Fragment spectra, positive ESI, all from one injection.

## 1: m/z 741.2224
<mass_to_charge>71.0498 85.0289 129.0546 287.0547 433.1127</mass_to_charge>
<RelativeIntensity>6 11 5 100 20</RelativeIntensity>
<label>"C4H7O+" "C4H5O2+" "C6H9O3+" "C15H11O6+" "C21H21O10+"</label>
Best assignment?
Tentatively CC1OC(Oc2c(-c3ccc(O)cc3)oc3cc(OC4OC(CO)C(O)C(O)C4OC4OC(C)C(O)C(O)C4O)cc(O)c3c2=O)C(O)C(O)C1O or a related isomer (C33H40O19, [M+H]+). (p = 0.53). Elutes at 4.1 min.
Candidates for C33H40O19 [M+H]+, with the chance of each: Kaempferol-3-Glucoside-2''-Rhamnoside-7-Rhamnoside, CC1OC(Oc2cc(O)c3c(=O)c(OC4OC(CO)C(O)C(O)C4OC4OC(C)C(O)C(O)C4O)c(-c4ccc(O)cc4)oc3c2)C(O)C(O)C1O, p=0.16; CC1OC(Oc2cc(O)c3c(=O)c(OC4OC(C)C(O)C(O)C4OC4OC(CO)C(O)C(O)C4O)c(-c4ccc(O)cc4)oc3c2)C(O)C(O)C1O, p=0.10; CC1OC(Oc2c(-c3ccc(O)cc3)oc3cc(OC4OC(CO)C(O)C(O)C4OC4OC(C)C(O)C(O)C4O)cc(O)c3c2=O)C(O)C(O)C1O, p=0.09; CC1OC(Oc2cc(O)c3c(=O)c(OC4OC(C)C(OC5OC(CO)C(O)C(O)C5O)C(O)C4O)c(-c4ccc(O)cc4)oc3c2)C(O)C(O)C1O, p=0.08; none of these, p=0.57

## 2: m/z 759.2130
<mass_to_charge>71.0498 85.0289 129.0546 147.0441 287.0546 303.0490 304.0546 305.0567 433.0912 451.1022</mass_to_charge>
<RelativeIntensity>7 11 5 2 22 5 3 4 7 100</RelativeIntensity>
<label>"C4H7O+" "C4H5O2+" "C6H9O3+" "" "C15H11O6+" "C15H11O7+" "" "" "C24H17O8+" "C24H19O9+"</label>
Annotation?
Likely formula C36H38O18 ([M+H]+, ion C36H39O18+). (p = 0.75). Elutes at 4.1 min.

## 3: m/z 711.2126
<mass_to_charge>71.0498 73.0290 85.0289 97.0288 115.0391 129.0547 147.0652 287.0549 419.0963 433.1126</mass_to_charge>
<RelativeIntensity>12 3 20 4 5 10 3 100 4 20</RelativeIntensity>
<label>"C4H7O+" "" "C4H5O2+" "C5H5O2+" "C5H7O3+" "C6H9O3+" "" "C15H11O6+" "" "C21H21O10+"</label>
Best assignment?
Likely formula C32H38O18 ([M+H]+, ion C32H39O18+). (p = 0.99). Elutes at 4.1 min.
Candidates for C32H38O18 [M+H]+, with the chance of each: hermannioside B, CC1OC(Oc2cc(O)c3c(=O)c(OC4OCC(O)C(O)C4OC4OC(C)C(O)C(O)C4O)c(-c4ccc(O)cc4)oc3c2)C(O)C(O)C1O, p=0.14; none of these, p=0.86

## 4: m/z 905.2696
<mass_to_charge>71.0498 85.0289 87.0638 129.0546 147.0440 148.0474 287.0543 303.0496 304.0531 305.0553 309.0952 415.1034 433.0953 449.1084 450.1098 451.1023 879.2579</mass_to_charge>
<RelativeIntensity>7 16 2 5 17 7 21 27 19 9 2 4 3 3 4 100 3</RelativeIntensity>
<label>"C4H7O+" "C4H5O2+" "" "C6H9O3+" "C9H7O2+" "" "C15H11O6+" "C15H11O7+" "" "" "" "" "" "" "" "C24H19O9+" ""</label>
Best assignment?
Tentative composition C42H49O22+. (p = 0.87). Elutes at 4.1 min.

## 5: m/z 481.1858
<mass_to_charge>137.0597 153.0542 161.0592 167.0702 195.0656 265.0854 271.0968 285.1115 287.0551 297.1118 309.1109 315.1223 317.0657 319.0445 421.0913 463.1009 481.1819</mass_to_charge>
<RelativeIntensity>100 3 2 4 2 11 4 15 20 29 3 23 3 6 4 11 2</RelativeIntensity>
<label>"C8H9O2+" "" "" "C9H11O3+" "" "C17H13O3+" "C16H15O4+" "C17H17O4+ (C10H12O4 lost)" "C15H11O6+ (C12H18O2 lost)" "C18H17O4+ (C9H12O4 lost)" "" "C18H19O5+ (C9H10O3 lost)" "" "C15H11O8+ (C12H18 lost)" "" "" "C27H29O8+ precursor"</label>
What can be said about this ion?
Tentative composition C27H29O8+. (p = 0.86). Elutes at 4.2 min.

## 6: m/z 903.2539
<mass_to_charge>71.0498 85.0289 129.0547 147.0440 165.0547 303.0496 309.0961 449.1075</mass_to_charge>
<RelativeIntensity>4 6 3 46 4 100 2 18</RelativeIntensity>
<label>"" "C4H5O2+" "" "C9H7O2+" "" "C15H11O7+" "" "C21H21O11+"</label>
Best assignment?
Tentatively CC1OC(Oc2cc(O)c3c(=O)c(OC4OC(COC(=O)C=Cc5ccc(O)cc5)C(O)C(O)C4OC4OC(C)C(O)C(O)C4O)c(-c4ccc(O)c(O)c4)oc3c2)C(O)C(O)C1O or a related isomer (C42H46O22, [M+H]+). (p = 0.53). Elutes at 4.2 min.
Candidates for C42H46O22 [M+H]+, with the chance of each: CC1OC(OCC2OC(Oc3c(-c4ccc(O)c(O)c4)oc4cc(OC5OC(C)C(O)C(O)C5O)cc(O)c4c3=O)C(O)C(O)C2OC(=O)C=Cc2ccc(O)cc2)C(O)C(O)C1O, p=0.19; CC1OC(Oc2cc(O)c3c(=O)c(OC4OC(COC(=O)C=Cc5ccc(O)cc5)C(O)C(O)C4OC4OC(C)C(O)C(O)C4O)c(-c4ccc(O)c(O)c4)oc3c2)C(O)C(O)C1O, p=0.12; Sarmenoside II, CC1OC(Oc2cc(O)c3c(=O)c(OC4OC(C)C(O)C(O)C4OC4OC(COC(=O)C=Cc5ccc(O)cc5)C(O)C(O)C4O)c(-c4ccc(O)c(O)c4)oc3c2)C(O)C(O)C1O, p=0.03; none of these, p=0.66

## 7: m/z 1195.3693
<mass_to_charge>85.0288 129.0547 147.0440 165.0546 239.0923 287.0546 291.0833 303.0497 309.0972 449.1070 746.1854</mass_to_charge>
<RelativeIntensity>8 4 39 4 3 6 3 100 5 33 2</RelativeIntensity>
<label>"C4H5O2+" "C6H9O3+" "C9H7O2+" "C9H9O3+" "" "C15H11O6+" "" "C15H11O7+" "C15H17O7+" "C21H21O11+" ""</label>
What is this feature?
Tentatively CC1OC(Oc2cc(O)c3c(=O)c(OC4OC(COC5OC(C)C(OC(=O)C=Cc6ccc(O)cc6)C(OC6OC(CO)C(O)C(O)C6O)C5O)C(O)C(O)C4OC4OC(C)C(O)C(O)C4O)c(-c4ccc(O)cc4)oc3c2)C(O)C(O)C1O or a related isomer (C54H66O30, [M+H]+). Class: Flavonoids. (p = 0.51). Elutes at 4.2 min.
Candidates for C54H66O30 [M+H]+, with the chance of each: CC1OC(Oc2cc(O)c3c(=O)c(OC4OC(COC5OC(C)C(OC(=O)C=Cc6ccc(O)cc6)C(OC6OC(CO)C(O)C(O)C6O)C5O)C(O)C(O)C4OC4OC(C)C(O)C(O)C4O)c(-c4ccc(O)cc4)oc3c2)C(O)C(O)C1O, p=0.16; CC1OC(OCC2OC(Oc3c(-c4ccc(O)cc4)oc4cc(O)cc(OC5OC(CO)C(O)C(O)C5O)c4c3=O)C(OC3OC(C)C(O)C(OC4OC(C)C(O)C(O)C4OC(=O)C=Cc4ccc(O)cc4)C3O)C(O)C2O)C(O)C(O)C1O (in silico), p=0.04; none of these, p=0.80

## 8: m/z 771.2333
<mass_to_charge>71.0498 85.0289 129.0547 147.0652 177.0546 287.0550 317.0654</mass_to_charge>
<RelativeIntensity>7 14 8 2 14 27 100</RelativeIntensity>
<label>"C4H7O+" "C4H5O2+" "C6H9O3+" "" "C10H9O3+" "C15H11O6+" "C16H13O7+"</label>
Identity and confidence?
Tentatively COc1cc(-c2oc3cc(OC4OC(COC5OC(C)C(O)C(O)C5O)C(O)C(O)C4O)cc(O)c3c(=O)c2OC2OC(C)C(O)C(O)C2O)ccc1O or a related isomer (C34H42O20, [M+H]+). (p = 0.52). Elutes at 4.3 min.

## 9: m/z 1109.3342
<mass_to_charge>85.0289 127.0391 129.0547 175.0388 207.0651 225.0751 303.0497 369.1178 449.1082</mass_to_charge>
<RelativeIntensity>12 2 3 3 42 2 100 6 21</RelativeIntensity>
<label>"C4H5O2+" "" "" "" "C11H11O4+" "" "C15H11O7+" "C17H21O9+" "C21H21O11+"</label>
Identity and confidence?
Tentative composition C50H61O28+. This scan alone may not settle the call. (p = 0.78). Elutes at 4.3 min.

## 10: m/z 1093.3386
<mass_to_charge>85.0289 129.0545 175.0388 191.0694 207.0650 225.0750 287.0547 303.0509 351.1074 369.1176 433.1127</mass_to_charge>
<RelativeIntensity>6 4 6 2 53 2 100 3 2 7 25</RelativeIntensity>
<label>"C4H5O2+" "" "C10H7O3+" "" "C11H11O4+" "" "C15H11O6+" "" "" "C17H21O9+" "C21H21O10+"</label>
What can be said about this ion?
Tentative composition C50H61O27+. This scan alone may not settle the call. (p = 0.75). Elutes at 4.4 min.

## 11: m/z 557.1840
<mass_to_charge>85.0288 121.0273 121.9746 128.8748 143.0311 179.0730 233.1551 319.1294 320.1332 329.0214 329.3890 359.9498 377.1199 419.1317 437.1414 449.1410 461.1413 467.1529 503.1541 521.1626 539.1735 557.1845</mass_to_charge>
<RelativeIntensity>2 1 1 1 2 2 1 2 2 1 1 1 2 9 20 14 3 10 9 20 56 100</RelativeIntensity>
<label>"" "" "" "" "" "" "" "" "" "" "" "" "" "C19H24NaO9+ (C4H10O5 lost)" "C19H26NaO10+ (C4H8O4 lost)" "C20H26NaO10+ (C3H8O4 lost)" "" "" "" "" "C23H32NaO13+ (H2O lost)" "C23H34NaO14+ precursor"</label>
Best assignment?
Tentative composition C23H34NaO14+. (p = 0.88). Elutes at 4.6 min.

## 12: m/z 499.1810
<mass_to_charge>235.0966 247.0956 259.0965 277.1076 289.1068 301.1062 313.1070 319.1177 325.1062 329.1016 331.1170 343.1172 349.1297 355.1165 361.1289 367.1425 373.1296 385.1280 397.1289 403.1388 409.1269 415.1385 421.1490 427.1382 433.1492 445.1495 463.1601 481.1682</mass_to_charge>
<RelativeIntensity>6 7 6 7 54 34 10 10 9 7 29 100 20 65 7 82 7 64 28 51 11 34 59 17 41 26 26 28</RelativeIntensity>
<label>"C13H15O4+" "C14H15O4+" "C15H15O4+" "C15H17O5+" "C16H17O5+" "C17H17O5+ (C6H14O7 lost)" "" "C17H19O6+ (C6H12O6 lost)" "" "" "C18H19O6+ (C5H12O6 lost)" "" "C18H21O7+ (C5H10O5 lost)" "C20H19O6+ (C3H12O6 lost)" "C19H21O7+ (C4H10O5 lost)" "" "C20H21O7+ (C3H10O5 lost)" "C21H21O7+ (C2H10O5 lost)" "C22H21O7+ (CH10O5 lost)" "C21H23O8+ (C2H8O4 lost)" "C23H21O7+ (H10O5 lost)" "C22H23O8+ (CH8O4 lost)" "C21H25O9+ (C2H6O3 lost)" "C23H23O8+ (H8O4 lost)" "C22H25O9+ (CH6O3 lost)" "C23H25O9+ (3 H2O lost)" "C23H27O10+ (2 H2O lost)" ""</label>
Best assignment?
Ion formula C23H31O12+; adduct and structure open. (p = 0.98). Elutes at 4.6 min.

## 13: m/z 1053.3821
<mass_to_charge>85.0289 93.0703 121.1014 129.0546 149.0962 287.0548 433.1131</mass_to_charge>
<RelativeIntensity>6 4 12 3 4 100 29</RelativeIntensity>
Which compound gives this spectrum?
Low-mass fragments fit 121.1014 C9H13+, 85.0289 C4H5O2+. Elutes at 4.6 min.

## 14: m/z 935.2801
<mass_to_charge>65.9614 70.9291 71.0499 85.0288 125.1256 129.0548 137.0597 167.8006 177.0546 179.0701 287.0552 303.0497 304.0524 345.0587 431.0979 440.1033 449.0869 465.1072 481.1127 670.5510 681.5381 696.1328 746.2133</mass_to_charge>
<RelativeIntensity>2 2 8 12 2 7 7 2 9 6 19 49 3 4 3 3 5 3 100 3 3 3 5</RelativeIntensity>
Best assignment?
Low-mass fragments fit 129.0548 C6H9O3+, 85.0288 C4H5O2+. Elutes at 4.6 min.

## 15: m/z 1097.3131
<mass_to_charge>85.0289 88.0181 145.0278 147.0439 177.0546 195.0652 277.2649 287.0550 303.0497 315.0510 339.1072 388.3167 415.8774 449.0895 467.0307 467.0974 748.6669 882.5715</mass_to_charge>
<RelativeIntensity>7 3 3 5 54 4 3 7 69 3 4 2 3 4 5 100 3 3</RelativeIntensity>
<label>"C4H5O2+" "" "" "C9H7O2+" "C10H9O3+" "C10H11O4+" "" "C15H11O6+" "C15H11O7+" "" "C16H19O8+" "" "" "" "C15H15O17+" "C24H19O10+" "" ""</label>
Identity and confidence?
Tentative composition C52H57O26+. (p = 0.80). Elutes at 4.6 min.

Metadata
Source: Sesbania emerus
Acquired on: Orbitrap Fusion
Sample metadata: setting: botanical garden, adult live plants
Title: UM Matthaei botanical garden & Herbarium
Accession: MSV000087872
